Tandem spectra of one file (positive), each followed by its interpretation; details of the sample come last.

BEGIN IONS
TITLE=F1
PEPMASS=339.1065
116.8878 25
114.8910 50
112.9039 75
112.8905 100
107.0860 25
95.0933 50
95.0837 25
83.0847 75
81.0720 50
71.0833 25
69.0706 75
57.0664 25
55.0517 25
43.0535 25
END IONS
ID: Tentative composition C16H19O8+. This spectrum alone may not be enough to confirm it. Much of the strong signal is not assigned to this ion. The spectrum may be mixed. RT 4.0 min.

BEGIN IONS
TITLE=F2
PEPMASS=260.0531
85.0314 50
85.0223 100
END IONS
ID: Ion formula C8H15KNO6+; adduct and structure open. This ion alone may not settle the call. Much of the strong signal is not assigned to this ion. RT 4.0 min.

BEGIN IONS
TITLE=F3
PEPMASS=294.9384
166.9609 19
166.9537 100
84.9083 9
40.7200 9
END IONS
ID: Likely inorganic or metal-containing ion. This scan alone may not settle the call. RT 4.0 min.

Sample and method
Sample origin: Homo sapiens
MS platform: ABI Sciex 6600 TripleTOF
This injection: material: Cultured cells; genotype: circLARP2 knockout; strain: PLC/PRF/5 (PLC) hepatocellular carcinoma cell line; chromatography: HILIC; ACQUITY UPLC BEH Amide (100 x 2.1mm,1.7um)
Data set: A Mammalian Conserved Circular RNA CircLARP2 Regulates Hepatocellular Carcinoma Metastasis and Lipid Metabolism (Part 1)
